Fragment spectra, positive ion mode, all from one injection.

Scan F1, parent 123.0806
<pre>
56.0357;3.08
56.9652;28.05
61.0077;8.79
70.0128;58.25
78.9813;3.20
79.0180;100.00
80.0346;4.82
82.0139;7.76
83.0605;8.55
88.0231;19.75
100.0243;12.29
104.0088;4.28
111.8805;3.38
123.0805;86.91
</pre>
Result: Likely formula C8H10O ([M+H]+, ion C8H11O+). RT = 183 s

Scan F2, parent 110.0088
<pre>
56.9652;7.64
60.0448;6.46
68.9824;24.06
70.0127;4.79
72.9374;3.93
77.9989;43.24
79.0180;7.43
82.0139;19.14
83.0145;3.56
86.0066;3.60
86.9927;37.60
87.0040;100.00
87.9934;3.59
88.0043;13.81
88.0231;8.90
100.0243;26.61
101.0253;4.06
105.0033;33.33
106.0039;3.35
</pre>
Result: Reads as magnesium adduct ion (MgC3H4NO2+). RT = 183 s

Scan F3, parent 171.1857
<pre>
72.0447;5.41
72.0811;3.65
84.9598;4.03
88.9526;30.57
89.0710;9.80
89.9399;3.32
100.1121;100.00 (C6H14N+ loss of C4H9N)
101.1153;3.20
106.9630;3.08
111.0805;3.78
113.1074;4.18 (C6H13N2+ loss of C4H10)
128.1435;7.59 (C8H18N+ loss of C2H5N)
130.9667;9.56
142.1467;12.36
148.9769;6.03
171.1856;6.99 (C10H23N2+ (precursor))
</pre>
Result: Likely formula C10H22N2 ([M+H]+, ion C10H23N2+). RT = 184 s.
Candidates for C10H22N2 [M+H]+, with the chance of each: N,N,N',N'-tetraethylethene-1,2-diamine, CCN(C=CN(CC)CC)CC, p=0.17; other, p=0.83

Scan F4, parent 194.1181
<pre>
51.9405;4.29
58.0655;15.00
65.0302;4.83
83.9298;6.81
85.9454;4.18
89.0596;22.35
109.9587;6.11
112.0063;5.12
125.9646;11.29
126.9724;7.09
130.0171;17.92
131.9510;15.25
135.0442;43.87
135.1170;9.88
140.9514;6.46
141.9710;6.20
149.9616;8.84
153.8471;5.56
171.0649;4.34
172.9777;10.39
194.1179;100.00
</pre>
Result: Tentative composition C11H16NO2+. RT = 189 s

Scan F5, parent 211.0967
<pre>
105.0335;55.27 (C7H5O+ benzoyl)
106.0369;3.02
149.0598;100.00 (C9H9O2+ from *CCOC(=O)c1ccccc1)
150.0632;12.10
</pre>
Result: Likely 2-(2-Hydroxyethoxy)ethyl benzoate, O=C(OCCOCCO)c1ccccc1 (C11H14O4, [M+H]+). Likely class: Benzene and substituted derivatives. RT = 191 s.
Candidates for C11H14O4 [M+H]+, with the chance of each: 2-(2-Hydroxyethoxy)ethyl benzoate, O=C(OCCOCCO)c1ccccc1, p=0.76; other, p=0.24

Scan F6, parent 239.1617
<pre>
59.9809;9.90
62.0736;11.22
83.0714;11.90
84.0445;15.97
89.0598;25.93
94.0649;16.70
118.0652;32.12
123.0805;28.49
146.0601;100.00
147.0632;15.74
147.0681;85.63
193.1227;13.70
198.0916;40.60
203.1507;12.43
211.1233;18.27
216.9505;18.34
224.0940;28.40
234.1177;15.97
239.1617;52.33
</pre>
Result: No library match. No formula scored well. Low-mass fragments fit 89.0598 C4H9O2+. Commonly read as 89.0598 (polyethylene glycol unit), though other structures fit. RT = 193 s

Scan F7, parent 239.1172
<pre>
50.0207;2.71
84.0444;5.90 (C4H6NO+)
84.9598;6.54
89.0597;3.81
90.9764;4.33
97.0647;4.41 (C6H9O+)
100.1119;2.86
118.0655;5.68 (C8H8N+)
146.0603;35.03 (C9H8NO+ loss of C6H7N)
147.0680;35.60 (C9H9NO+•)
181.0861;3.81
198.0915;8.59 (C13H12NO+ loss of C2H3N)
211.1231;5.59 (C14H15N2+ loss of CO)
216.9500;7.23
223.1685;3.68
224.0943;6.08 (C14H12N2O+•)
239.1177;100.00 (C15H15N2O+ (precursor))
</pre>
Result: Likely formula C15H14N2O ([M+H]+, ion C15H15N2O+). A better scan would help confirm this. RT = 193 s.
Candidates for C15H14N2O [M+H]+, with the chance of each: 1-methyl-3-(pyridin-4-ylmethyl)-3H-indol-2-one, CN1C(=O)C(Cc2ccncc2)c2ccccc21, p=0.08; 1-methyl-3-(pyridin-3-ylmethyl)-3H-indol-2-one, CN1C(=O)C(Cc2cccnc2)c2ccccc21, p=0.03; other, p=0.89

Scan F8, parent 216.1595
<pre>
67.0545;4.18 (C5H7+)
69.0702;12.05 (C5H9+)
72.0811;4.50 (C4H10N+)
79.0543;5.33 (C6H7+)
80.9479;33.74
81.0700;8.22 (C6H9+)
90.9766;8.36
91.8912;8.56
93.0698;6.56 (C7H9+)
95.0854;3.84
97.0648;11.43 (C6H9O+)
100.0757;4.73 (C5H10NO+)
107.0855;9.43 (C8H11+)
114.0914;3.71
121.1014;4.25 (C9H13+ loss of C2H9NO3)
123.0804;3.68
127.8952;3.12
135.1169;26.44 (C10H15+ loss of CH7NO3)
152.1433;22.51 (C10H18N+ loss of CH2O2 + H2O)
153.1274;14.40 (C10H17O+ loss of CH5NO2)
163.1118;9.16 (C11H15O+ loss of 2 H2O + NH3)
170.1541;7.81 (C10H20NO+ loss of CH2O2)
176.9722;5.76
180.1383;21.62 (C11H18NO+ loss of 2 H2O)
180.9201;3.38
181.1221;6.96 (C11H17O2+ loss of H2O + NH3)
198.1491;100.00 (C11H20NO2+ loss of H2O)
199.1330;3.64
199.1527;8.92
</pre>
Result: Likely formula C11H21NO3 ([M+H]+, ion C11H22NO3+). RT = 194 s.
Candidates for C11H21NO3 [M+H]+, with the chance of each: 11-amino-11-oxoundecanoic acid, NC(=O)CCCCCCCCCC(=O)O (in silico), p=0.17; other, p=0.83

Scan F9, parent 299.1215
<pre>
89.0596;7.84
91.8910;10.89
117.0701;14.33 (C9H9+)
123.0800;3.20
133.0864;3.07
145.9728;3.06
164.0402;7.44
165.0481;23.90 (C8H9N2S+)
193.8968;3.25
281.1105;100.00 (C17H17N2S+ loss of H2O)
282.1138;19.87
283.1060;3.55
299.1214;5.60 (C17H19N2OS+ (precursor))
</pre>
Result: Likely formula C17H18N2OS ([M+H]+, ion C17H19N2OS+). A better scan would help confirm this. RT = 195 s.
Candidates for C17H18N2OS [M+H]+, with the chance of each: Cc1ccc2nc(SCC(C)(O)c3ccccc3)[nH]c2c1, p=0.21; other, p=0.79

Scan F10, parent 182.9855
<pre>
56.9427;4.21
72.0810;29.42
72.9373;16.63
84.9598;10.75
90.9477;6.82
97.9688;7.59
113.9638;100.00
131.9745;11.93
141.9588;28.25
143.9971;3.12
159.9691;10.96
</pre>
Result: Reads as iron adduct ion (FeC5H7N2O2+). RT = 197 s

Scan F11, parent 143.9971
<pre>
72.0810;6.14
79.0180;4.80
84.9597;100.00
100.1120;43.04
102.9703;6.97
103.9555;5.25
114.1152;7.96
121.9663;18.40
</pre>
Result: Reads as inorganic or metal-containing ion. A better scan would help confirm this. RT = 199 s

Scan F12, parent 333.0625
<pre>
99.0439;8.37 (C5H7O2+)
116.9421;7.24
118.0428;8.07 (C3H8N3S+)
123.0806;7.73 (C8H11O+)
149.0599;51.71 (C9H9O2+)
164.9153;7.26
171.0681;7.06
216.1421;8.03
237.1500;9.05
268.2945;6.84
310.2706;6.81
333.0627;100.00 (C12H14N4NaO4S+ (precursor))
</pre>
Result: Tentatively Sulfadimethoxine, COc1cc(NS(=O)(=O)c2ccc(N)cc2)nc(OC)n1 (C12H14N4O4S, [M+Na]+). Likely class: Benzene and substituted derivatives. This ion alone may not settle the call. RT = 204 s

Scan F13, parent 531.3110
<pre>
81.0699;5.85 (C6H9+)
95.0855;7.50 (C7H11+)
105.0699;5.69 (C8H9+)
107.0855;7.43 (C8H11+)
119.0856;4.67 (C9H11+)
121.1013;5.12 (C9H13+)
126.0221;100.00 (C2H8NO3S+)
135.1170;4.46 (C10H15+)
145.1012;10.00 (C11H13+)
147.1169;7.24 (C11H15+)
157.1012;4.97 (C12H13+)
159.1168;14.47 (C12H15+)
161.1323;5.38 (C12H17+)
171.1168;9.08 (C13H15+)
173.1326;5.80 (C13H17+)
185.1327;6.39 (C14H17+)
197.1327;18.99 (C15H17+)
199.1483;14.54 (C15H19+)
211.1482;5.42 (C16H19+)
213.1638;13.38 (C16H21+)
215.1431;4.54 (C15H19O+)
224.0585;9.12 (C7H14NO5S+)
225.1273;7.59
225.1637;4.34 (C17H21+)
227.1793;5.12 (C17H23+)
253.1948;21.00 (C19H25+)
281.2261;4.43 (C21H29+)
283.2417;4.22 (C21H31+)
307.2418;29.79
325.2523;5.43 (C23H33O+)
335.2366;19.65
350.1415;4.39
353.2471;6.73
460.2512;7.45 (C26H38NO4S+ loss of H9NO3)
478.2616;30.76 (C26H40NO5S+ loss of 2 H2O + NH3)
479.2650;4.79
</pre>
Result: Tentatively CC(C=CC(=O)NCCS(=O)(=O)O)C1CCC2C3C(O)C(O)C4CC(O)CCC4(C)C3CCC12C (C26H43NO7S, [M+NH4]+). RT = 205 s.
Candidates for C26H43NO7S [M+NH4]+, with the chance of each: CC(C=CC(=O)NCCS(=O)(=O)O)C1CCC2C3C(O)C(O)C4CC(O)CCC4(C)C3CCC12C, p=0.57; other, p=0.43

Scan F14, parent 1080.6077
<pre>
81.0699;6.88 (C6H9+)
91.8913;14.20
95.0857;4.21 (C7H11+)
107.0856;6.14 (C8H11+)
119.0856;6.73 (C9H11+)
121.1013;4.01 (C9H13+)
126.0221;100.00 (C2H8NO3S+)
147.1169;5.50 (C11H15+)
157.1013;4.05 (C12H13+)
159.1168;13.04 (C12H15+)
171.1168;4.89 (C13H15+)
173.1325;4.68 (C13H17+)
185.1328;4.05 (C14H17+)
197.1328;20.58 (C15H17+)
199.1483;9.68 (C15H19+)
211.1477;4.85 (C16H19+)
213.1641;15.48 (C16H21+)
215.1428;4.56 (C15H19O+)
224.0586;15.98 (C7H14NO5S+)
225.1274;5.84
225.1638;5.03 (C17H21+)
253.1951;12.89 (C19H25+)
281.2256;6.24 (C21H29+)
283.2420;4.78 (C21H31+)
307.2420;41.24
308.2455;9.66
317.2266;4.50
335.2370;18.13
350.1417;9.43
353.2473;8.79
460.2509;14.03
478.2617;98.54
479.2649;29.22
496.2724;21.61 (C26H42NO6S+)
497.2754;6.70
514.2850;10.24
</pre>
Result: Tentative composition C52H94N3O16S2+. Likely class: Steroids and steroid derivatives. This ion alone may not settle the call. RT = 206 s

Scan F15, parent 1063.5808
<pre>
70.0654;6.41 (C4H8N+)
81.0700;5.72 (C6H9+)
105.0702;8.57 (C8H9+)
107.0856;8.59 (C8H11+)
126.0221;84.91 (C2H8NO3S+)
147.1167;6.61 (C11H15+)
157.1017;5.73 (C12H13+)
159.1168;11.47 (C12H15+)
171.1168;6.47 (C13H15+)
185.1327;7.04 (C14H17+)
197.1329;16.33 (C15H17+)
199.1483;13.64 (C15H19+)
211.1483;9.96 (C16H19+)
213.1640;11.11 (C16H21+)
214.1669;6.08
215.1426;6.99 (C15H19O+)
224.0586;8.75 (C7H14NO5S+)
225.1277;9.01
227.1796;5.58 (C17H23+)
253.1948;20.72 (C19H25+)
283.2424;8.06 (C21H31+)
307.2416;38.48
308.2459;13.21
317.2271;5.68 (C24H29+)
335.2373;30.25
350.1411;7.33
353.2469;8.16
416.2239;6.38
460.2509;8.89 (C26H38NO4S+)
478.2620;100.00 (C26H40NO5S+)
479.2658;31.01
485.1662;5.55
496.2730;19.52 (C26H42NO6S+)
514.2824;9.92
524.3442;5.43
541.7500;5.22
</pre>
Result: Tentative composition C52H91N2O16S2+. Likely class: Steroids and steroid derivatives. RT = 206 s.
Candidates for C26H45NO8S [2M+H]+, with the chance of each: CC(CC(O)C(=O)NCCS(=O)(=O)O)C1CCC2C3C(O)CC4CC(O)CCC4(C)C3CC(O)C12C, p=0.30; CC(CC(O)C(=O)NCCS(=O)(=O)O)C1CC(O)C2C3C(O)CC4CC(O)CCC4(C)C3CCC12C, p=0.05; other, p=0.65

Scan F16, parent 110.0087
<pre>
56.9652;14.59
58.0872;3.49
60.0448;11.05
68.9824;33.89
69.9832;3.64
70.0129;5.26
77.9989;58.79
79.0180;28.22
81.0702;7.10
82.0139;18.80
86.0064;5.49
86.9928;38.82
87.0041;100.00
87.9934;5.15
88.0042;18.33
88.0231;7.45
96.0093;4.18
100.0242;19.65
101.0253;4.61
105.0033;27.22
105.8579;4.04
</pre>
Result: Reads as magnesium adduct ion (MgC3H4NO2+). RT = 207 s

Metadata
Species: Mus sp.
Mass spectrometer: Q Exactive
Material: small intestine lumen contents
Study: Mice GI lumen contents
